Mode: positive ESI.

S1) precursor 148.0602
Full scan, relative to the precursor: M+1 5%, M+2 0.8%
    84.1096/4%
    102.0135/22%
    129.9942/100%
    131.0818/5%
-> Tentative composition C5H10NO4+. This ion alone may not settle the call. Some main peaks are unassigned, so the spectrum may be mixed. RT 6.0 min. Energy setting: 35.

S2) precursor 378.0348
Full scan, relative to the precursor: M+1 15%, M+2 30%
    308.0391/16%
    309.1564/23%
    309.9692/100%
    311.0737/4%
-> [M+H]+ of C15H16Cl3N3O2, probably Prochloraz, CCCN(CCOc1c(Cl)cc(Cl)cc1Cl)C(=O)n1ccnc1. The selected precursor is its M+2 isotope peak. RT 22.8 min. Energy setting: 35.

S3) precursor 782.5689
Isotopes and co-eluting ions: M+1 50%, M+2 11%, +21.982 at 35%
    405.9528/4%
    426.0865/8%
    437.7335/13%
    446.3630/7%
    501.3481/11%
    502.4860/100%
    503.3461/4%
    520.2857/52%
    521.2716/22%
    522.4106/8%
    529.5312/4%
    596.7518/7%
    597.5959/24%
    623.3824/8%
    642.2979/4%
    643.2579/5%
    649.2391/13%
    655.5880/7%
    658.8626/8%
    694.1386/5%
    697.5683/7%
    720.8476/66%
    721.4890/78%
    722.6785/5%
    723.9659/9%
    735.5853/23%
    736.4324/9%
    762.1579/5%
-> Tentatively the lipid PC 36:4 (C44H80NO8P, [M+H]+). Some main peaks are unassigned, so the spectrum may be mixed. RT 47.0 min. Energy setting: 35.

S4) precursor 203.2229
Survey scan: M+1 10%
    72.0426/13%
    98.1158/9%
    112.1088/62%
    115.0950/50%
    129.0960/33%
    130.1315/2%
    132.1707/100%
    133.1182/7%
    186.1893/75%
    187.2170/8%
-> Tentative composition C10H27N4+. Some main peaks are unassigned, so the spectrum may be mixed. RT 5.3 min. Energy setting: 35.

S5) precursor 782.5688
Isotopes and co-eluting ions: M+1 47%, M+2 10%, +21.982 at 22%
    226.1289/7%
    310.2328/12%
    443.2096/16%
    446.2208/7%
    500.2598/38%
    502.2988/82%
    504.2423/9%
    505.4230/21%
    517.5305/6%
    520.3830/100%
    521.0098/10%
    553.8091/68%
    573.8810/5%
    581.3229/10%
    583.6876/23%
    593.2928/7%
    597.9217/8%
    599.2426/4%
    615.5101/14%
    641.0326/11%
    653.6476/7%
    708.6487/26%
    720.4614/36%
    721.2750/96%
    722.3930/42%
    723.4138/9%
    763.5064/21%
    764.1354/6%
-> Tentative composition C44H81NO8P+. Some main peaks are unassigned, so the spectrum may be mixed. RT 45.6 min. Energy setting: 35.

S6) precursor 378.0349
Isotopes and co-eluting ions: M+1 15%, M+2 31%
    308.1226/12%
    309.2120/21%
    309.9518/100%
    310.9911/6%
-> Likely inorganic or metal-containing ion. RT 21.9 min. Energy setting: 35.

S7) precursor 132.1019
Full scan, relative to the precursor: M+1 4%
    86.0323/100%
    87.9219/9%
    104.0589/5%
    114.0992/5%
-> Tentative composition C6H14NO2+. Some main peaks are unassigned, so the spectrum may be mixed. RT 19.6 min. Energy setting: 35.

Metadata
Source given for the study: Cucurbita maxima
Instrument: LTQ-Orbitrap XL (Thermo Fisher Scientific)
Run details: tissue: fruit; isolate: KDRI2022_SE67_CM0001; treatment: raw; organism: Cucurbita maxima
Project: LC-MS analysis of boiled squash
Repository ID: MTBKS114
